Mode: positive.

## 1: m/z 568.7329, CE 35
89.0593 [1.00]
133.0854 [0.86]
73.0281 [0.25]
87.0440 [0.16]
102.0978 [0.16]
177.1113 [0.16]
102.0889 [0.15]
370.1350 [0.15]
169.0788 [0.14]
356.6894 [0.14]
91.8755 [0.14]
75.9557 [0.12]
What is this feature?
Formula: undetermined. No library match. The spectrum may be mixed. Observed at 6.2 min.

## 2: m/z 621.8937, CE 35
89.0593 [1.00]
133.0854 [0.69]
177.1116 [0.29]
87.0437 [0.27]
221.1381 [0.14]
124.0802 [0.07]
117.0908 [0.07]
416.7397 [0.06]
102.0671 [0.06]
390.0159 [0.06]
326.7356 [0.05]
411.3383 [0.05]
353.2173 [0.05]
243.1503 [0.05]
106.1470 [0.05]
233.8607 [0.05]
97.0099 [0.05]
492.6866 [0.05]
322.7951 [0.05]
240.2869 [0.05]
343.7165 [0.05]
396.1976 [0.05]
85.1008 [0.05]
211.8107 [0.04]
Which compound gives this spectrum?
Formula: undetermined. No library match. The spectrum may be mixed. Observed at 6.2 min.

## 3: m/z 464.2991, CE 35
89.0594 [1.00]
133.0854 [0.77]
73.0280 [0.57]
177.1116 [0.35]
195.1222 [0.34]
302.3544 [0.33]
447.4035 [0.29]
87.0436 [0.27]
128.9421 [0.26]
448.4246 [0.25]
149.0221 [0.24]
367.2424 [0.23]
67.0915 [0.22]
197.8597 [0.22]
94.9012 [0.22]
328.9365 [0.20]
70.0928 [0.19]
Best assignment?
Formula candidates: C26H42NO6+ 0.15. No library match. Observed at 6.3 min.

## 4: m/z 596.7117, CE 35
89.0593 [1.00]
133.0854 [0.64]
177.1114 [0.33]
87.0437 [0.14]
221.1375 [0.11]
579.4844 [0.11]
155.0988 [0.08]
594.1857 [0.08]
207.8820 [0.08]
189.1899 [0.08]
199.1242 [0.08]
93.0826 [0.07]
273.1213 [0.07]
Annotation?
Formula: undetermined. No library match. The spectrum may be mixed. Observed at 6.2 min.

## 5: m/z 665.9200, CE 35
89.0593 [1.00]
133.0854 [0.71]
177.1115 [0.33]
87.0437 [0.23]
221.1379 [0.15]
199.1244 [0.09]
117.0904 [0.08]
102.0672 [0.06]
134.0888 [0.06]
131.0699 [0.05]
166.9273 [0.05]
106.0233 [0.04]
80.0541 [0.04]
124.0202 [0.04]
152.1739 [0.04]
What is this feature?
Formula: undetermined. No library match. The spectrum may be mixed. Observed at 6.4 min.

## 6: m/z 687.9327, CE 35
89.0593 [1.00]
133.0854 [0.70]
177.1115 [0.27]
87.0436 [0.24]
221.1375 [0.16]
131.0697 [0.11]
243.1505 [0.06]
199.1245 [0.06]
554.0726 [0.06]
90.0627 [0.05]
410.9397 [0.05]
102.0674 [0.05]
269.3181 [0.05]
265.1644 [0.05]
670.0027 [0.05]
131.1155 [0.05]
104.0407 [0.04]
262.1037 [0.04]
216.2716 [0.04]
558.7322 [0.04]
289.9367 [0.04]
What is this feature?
Formula: undetermined. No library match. The spectrum may be mixed. Observed at 6.4 min.

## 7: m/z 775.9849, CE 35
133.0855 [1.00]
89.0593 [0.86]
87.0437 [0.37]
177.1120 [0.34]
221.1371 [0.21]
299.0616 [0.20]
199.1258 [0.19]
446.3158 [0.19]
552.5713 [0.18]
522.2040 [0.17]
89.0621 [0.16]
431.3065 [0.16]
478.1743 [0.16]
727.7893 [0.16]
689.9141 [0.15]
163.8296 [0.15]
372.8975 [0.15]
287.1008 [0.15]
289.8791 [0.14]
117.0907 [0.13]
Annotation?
Formula: undetermined. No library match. The spectrum may be mixed. Observed at 6.3 min.

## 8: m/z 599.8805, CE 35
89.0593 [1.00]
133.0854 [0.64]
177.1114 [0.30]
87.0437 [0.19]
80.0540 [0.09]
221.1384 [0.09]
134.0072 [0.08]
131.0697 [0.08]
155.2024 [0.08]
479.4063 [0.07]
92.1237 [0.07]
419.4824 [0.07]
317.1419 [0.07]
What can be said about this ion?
Formula: undetermined. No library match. The spectrum may be mixed. Observed at 6.4 min.

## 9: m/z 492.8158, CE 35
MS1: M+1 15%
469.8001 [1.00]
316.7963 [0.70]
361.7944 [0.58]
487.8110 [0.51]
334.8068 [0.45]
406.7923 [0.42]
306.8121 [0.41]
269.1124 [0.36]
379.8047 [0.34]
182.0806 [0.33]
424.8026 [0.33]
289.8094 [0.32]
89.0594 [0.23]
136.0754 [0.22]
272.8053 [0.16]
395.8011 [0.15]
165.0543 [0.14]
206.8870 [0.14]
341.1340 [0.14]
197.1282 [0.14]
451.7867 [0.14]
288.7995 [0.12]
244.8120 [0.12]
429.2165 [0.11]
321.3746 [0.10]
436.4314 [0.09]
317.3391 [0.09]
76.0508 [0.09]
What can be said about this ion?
Reads as inorganic or metal-containing ion. Observed at 6.1 min.

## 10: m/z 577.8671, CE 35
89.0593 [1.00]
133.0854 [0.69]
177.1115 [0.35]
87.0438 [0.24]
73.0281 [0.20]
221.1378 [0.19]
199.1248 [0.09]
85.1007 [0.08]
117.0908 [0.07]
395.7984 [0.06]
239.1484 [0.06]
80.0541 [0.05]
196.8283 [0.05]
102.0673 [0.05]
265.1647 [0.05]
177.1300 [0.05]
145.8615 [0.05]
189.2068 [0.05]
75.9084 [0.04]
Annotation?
Formula: undetermined. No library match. The spectrum may be mixed. Observed at 6.3 min.

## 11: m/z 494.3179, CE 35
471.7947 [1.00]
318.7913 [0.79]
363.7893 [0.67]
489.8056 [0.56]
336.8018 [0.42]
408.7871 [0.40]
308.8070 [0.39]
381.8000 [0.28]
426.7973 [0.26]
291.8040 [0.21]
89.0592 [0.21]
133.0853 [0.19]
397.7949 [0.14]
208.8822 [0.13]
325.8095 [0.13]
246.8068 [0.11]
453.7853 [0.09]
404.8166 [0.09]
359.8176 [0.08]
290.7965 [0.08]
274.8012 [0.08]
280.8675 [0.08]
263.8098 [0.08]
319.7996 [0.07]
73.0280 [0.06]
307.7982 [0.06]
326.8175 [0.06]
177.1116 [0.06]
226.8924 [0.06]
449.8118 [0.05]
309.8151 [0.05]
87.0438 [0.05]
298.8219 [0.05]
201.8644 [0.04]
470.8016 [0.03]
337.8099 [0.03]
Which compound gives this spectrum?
Formula: undetermined. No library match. The spectrum may be mixed. Observed at 6.1 min.

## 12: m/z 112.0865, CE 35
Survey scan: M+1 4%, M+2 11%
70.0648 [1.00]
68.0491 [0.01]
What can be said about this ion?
Likely formula C5H9N3 ([M+H]+, ion C5H10N3+). Observed at 6.2 min.
Ranked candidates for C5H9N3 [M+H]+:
- 2,5-dihydropyrrole-1-carboximidamide, N=C(N)N1CC=CC1 0.30
- pyrrolidin-2-ylcyanamide, N#CNC1CCCN1 0.17
- none of these 0.53
Peak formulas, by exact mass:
- m/z 70.0648 C4H8N+ (CH2N2 lost)

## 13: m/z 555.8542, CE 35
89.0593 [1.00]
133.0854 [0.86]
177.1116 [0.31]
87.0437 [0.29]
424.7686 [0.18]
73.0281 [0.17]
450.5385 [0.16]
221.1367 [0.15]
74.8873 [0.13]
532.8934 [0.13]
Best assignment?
Formula: undetermined. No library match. The spectrum may be mixed. Observed at 6.4 min.

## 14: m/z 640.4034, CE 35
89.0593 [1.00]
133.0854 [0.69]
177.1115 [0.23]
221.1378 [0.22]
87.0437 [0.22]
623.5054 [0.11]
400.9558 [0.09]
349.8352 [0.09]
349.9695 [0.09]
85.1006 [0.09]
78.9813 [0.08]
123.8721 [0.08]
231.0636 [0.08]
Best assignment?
Formula candidates: C34H58NO10+ 0.46. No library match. The spectrum may be mixed. Observed at 6.4 min.

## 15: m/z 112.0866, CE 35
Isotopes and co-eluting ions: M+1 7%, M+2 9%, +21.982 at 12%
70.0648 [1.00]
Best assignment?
Likely formula C5H11N3O ([M+H-H2O]+, ion C5H10N3+). This ion alone may not settle the call. Observed at 6.1 min.
Peak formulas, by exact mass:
- m/z 70.0648 C4H8N+ (CH2N2 lost)

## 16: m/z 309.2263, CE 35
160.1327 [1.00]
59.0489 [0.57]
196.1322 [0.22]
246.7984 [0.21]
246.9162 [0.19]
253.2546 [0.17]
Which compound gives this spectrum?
Best ion formula, uncertain: C15H33O6+. Some main peaks are unassigned, so the spectrum may be mixed. Observed at 6.2 min.

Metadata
Species: Homo sapiens
Acquired on: Obitrap ID-X Tribrid
Sample: time: 219 days post-mortem; method: HILIC, positive ESI, metabolomics; material: tibial bone; clinical group: deceased body donor; decomposition stage: Skeletonised
Dataset: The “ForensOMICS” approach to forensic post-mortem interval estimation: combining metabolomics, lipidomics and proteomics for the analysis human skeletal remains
